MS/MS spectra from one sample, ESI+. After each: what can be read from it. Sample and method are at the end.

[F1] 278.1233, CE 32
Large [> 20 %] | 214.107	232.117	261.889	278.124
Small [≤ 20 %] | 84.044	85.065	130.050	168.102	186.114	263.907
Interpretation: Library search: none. Formula: undetermined. Precursor loses CH2O2 to 232.117, CH2O2 + H2O to 214.107. By mass alone: 168.102 C9H14NO2+, 130.050 C5H8NO3+, 85.065 C5H9O+, 84.044 C4H6NO+. Eluted at 1.0 min.

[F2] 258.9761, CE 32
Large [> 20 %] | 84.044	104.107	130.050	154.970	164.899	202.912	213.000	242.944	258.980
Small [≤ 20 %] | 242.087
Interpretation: Likely inorganic or metal-containing ion. (p = 0.80) The spectrum may be mixed. Eluted at 1.2 min.

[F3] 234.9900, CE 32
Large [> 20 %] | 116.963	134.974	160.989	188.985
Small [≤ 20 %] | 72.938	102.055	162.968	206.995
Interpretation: Likely inorganic or metal-containing ion. (p = 0.80). Eluted at 1.2 min.

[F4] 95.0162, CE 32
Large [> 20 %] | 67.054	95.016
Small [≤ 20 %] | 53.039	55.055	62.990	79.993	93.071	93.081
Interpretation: The ion is C2H7O2S+. The spectrum may be mixed. Eluted at 1.0 min.

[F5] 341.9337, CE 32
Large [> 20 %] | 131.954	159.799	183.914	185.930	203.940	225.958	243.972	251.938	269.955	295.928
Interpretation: Likely inorganic or metal-containing ion. (p = 0.65). Eluted at 1.3 min.

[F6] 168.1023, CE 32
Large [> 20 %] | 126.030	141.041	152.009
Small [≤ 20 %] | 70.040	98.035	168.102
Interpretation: Tentative composition C9H14NO2+. May be an in-source fragment. Much of the strong signal is not assigned to this ion. Eluted at 1.2 min.

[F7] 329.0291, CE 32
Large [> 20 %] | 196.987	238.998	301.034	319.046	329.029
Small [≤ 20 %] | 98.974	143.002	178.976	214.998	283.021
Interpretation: Likely metal adduct ion. (p = 0.74). Eluted at 1.0 min.

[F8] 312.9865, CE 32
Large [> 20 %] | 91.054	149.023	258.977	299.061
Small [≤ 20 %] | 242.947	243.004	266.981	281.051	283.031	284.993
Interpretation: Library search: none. Formula: undetermined. By mass alone: 91.054 C7H7+. The spectrum may be mixed. Eluted at 1.2 min.

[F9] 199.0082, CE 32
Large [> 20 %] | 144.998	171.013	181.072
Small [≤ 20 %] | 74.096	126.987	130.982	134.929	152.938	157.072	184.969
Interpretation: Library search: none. Formula: undetermined. The spectrum may be mixed. Eluted at 1.1 min.

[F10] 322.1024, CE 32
Large [> 20 %] | 104.107 [C5H14NO+]	146.982 [C2H5NaO4P+ (C8H17NO3 lost)]	263.029 [C7H13NaO7P+ (C3H9N lost)]	322.102 [precursor]
Small [≤ 20 %] | 86.097 [C5H12N+]	117.055 [C5H9O3+]	175.999	203.991	218.868	221.961
Interpretation: Likely the lipid LPC 2:0 (C10H22NO7P, [M+Na]+). (p = 0.76). Eluted at 1.1 min.

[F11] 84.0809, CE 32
Large [> 20 %] | 56.050 [C3H6N+ (C2H4 lost)]	71.952	84.081 [precursor]
Small [≤ 20 %] | 53.002	56.965
Interpretation: The ion is C5H10N+. This scan alone may not settle the call. (p = 0.97) The spectrum may be mixed. Eluted at 1.4 min.
Structure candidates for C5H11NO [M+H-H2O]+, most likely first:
  N-Butylformamide, CCCCNC=O (0.08)
  Pentanamide, CCCCC(N)=O (0.04)
  N-Isobutylformamide, CC(C)CNC=O (0.03)
  Diethylformamide, CCN(C=O)CC (0.03)
  not listed (0.82)

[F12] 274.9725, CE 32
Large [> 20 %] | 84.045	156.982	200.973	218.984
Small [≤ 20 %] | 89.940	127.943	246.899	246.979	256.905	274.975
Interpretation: Likely inorganic or metal-containing ion. (p = 0.80). Eluted at 1.4 min.

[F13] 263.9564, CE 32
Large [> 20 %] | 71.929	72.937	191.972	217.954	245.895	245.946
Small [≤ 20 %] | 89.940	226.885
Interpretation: Likely inorganic or metal-containing ion. (p = 0.80). Eluted at 1.3 min.

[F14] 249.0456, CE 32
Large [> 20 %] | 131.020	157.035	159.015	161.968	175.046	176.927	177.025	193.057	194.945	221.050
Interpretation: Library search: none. Formula: undetermined. Precursor loses CO to 221.050, C2H2O3 to 175.046. Eluted at 1.1 min.

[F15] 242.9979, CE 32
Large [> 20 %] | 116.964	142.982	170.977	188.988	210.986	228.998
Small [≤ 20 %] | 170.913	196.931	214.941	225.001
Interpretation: Likely inorganic or metal-containing ion. (p = 0.65) The spectrum may be mixed. Eluted at 1.1 min.

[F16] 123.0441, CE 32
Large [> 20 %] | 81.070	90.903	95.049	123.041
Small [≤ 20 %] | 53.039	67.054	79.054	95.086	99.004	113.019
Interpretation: Likely formula C7H6O2 ([M+H]+, ion C7H7O2+). The spectrum may be mixed. Eluted at 1.0 min.

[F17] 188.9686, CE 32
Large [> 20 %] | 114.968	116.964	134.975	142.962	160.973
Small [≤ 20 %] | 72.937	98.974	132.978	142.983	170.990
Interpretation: Likely inorganic or metal-containing ion. (p = 0.80). Eluted at 1.1 min.

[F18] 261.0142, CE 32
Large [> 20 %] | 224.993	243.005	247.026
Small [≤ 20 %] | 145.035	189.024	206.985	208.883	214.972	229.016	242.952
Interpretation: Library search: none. Formula: undetermined. Precursor loses H2O to 243.005. The spectrum may be mixed. Eluted at 1.2 min.

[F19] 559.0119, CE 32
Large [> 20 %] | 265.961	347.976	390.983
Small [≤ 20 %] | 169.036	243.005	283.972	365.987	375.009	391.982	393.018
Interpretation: Likely inorganic or metal-containing ion. (p = 0.80). Eluted at 1.2 min.

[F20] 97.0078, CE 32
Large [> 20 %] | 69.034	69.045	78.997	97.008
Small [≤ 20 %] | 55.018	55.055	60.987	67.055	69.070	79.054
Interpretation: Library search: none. Formula: undetermined. Precursor loses H2O to 78.997. The spectrum may be mixed. Eluted at 1.3 min.

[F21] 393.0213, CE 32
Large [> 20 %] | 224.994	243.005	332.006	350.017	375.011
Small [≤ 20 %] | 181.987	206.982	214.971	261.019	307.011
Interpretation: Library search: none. Formula: undetermined. Precursor loses H2O to 375.011, HNCO to 350.017. Eluted at 1.2 min.

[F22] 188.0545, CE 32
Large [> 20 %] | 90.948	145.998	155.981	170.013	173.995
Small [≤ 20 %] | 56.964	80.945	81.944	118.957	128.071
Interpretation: The ion is C6H7N5NaO+. This ion alone may not settle the call. Much of the strong signal is not assigned to this ion. Eluted at 1.4 min.

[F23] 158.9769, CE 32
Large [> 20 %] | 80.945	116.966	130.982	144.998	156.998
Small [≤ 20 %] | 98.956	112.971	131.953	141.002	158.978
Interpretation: Likely inorganic or metal-containing ion. (p = 0.80) The spectrum may be mixed. Eluted at 1.4 min.

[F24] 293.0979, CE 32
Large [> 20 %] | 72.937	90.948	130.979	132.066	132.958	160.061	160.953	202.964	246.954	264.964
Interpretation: Tentatively EDTA, O=C(O)CN(CCN(CC(=O)O)CC(=O)O)CC(=O)O (C10H16N2O8, [M+H]+). Much of the strong signal is not assigned to this ion. The spectrum may be mixed. Eluted at 1.2 min.

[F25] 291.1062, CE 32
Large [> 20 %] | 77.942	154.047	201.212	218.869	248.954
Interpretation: The ion is C11H16N4NaO4+. This ion alone may not settle the call. The spectrum may be mixed. Eluted at 1.0 min.

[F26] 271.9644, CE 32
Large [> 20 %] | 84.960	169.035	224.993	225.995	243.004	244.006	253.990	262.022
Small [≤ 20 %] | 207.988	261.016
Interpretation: Likely inorganic or metal-containing ion. This scan alone may not settle the call. (p = 0.78) The spectrum may be mixed. Eluted at 1.2 min.

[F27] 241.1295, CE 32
Large [> 20 %] | 84.045 [C4H6NO+ (C6H11N3O2 lost)]	116.071 [C5H10NO2+ (C5H7N3O lost)]	126.066 [C5H8N3O+ (C5H9NO2 lost)]	130.050 [C5H8NO3+ (C5H9N3 lost)]	183.912	227.024	229.004	241.132 [precursor]
Small [≤ 20 %] | 70.066 [C4H8N+ (C6H9N3O3 lost)]	201.923
Interpretation: Tentative composition C10H17N4O3+. (p = 0.55) The spectrum may be mixed. Eluted at 1.2 min.

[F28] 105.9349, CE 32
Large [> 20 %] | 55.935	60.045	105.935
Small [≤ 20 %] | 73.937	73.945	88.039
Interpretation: Likely inorganic or metal-containing ion. (p = 0.65). Eluted at 0.9 min.

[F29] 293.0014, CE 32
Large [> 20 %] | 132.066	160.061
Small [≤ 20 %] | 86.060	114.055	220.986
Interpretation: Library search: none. Formula: undetermined. The spectrum may be mixed. Eluted at 1.1 min.

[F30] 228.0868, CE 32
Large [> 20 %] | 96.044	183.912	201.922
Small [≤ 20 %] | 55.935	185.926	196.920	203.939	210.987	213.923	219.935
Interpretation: The ion is C10H14NO5+. This scan alone may not settle the call. Much of the strong signal is not assigned to this ion. The spectrum may be mixed. Eluted at 1.1 min.

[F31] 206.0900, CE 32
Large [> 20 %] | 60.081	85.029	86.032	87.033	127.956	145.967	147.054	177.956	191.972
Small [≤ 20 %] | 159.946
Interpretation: The ion is C8H13N3NaO2+. This ion alone may not settle the call. The spectrum may be mixed. Eluted at 1.0 min.

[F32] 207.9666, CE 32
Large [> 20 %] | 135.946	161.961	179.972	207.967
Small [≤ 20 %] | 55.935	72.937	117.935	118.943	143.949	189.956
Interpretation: Likely inorganic or metal-containing ion. (p = 0.80). Eluted at 1.1 min.

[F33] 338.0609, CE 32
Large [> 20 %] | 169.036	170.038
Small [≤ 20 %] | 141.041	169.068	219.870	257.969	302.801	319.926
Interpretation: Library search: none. Tentative formulas, best first: C14H13FN3O4S+ (63% of fragment height). The spectrum may be mixed. Eluted at 1.2 min.

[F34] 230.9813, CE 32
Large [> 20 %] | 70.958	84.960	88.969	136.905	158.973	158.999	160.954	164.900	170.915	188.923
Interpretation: Likely inorganic or metal-containing ion. (p = 0.80) The spectrum may be mixed. Eluted at 1.0 min.

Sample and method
Species: Homo sapiens
Acquired on: Thermo Q Exactive HF-X Orbitrap
Preparation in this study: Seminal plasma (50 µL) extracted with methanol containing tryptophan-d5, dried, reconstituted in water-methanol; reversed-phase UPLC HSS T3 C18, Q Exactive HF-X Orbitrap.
Run type: standard
Material: NIST SRM 1950 blood plasma
Sample: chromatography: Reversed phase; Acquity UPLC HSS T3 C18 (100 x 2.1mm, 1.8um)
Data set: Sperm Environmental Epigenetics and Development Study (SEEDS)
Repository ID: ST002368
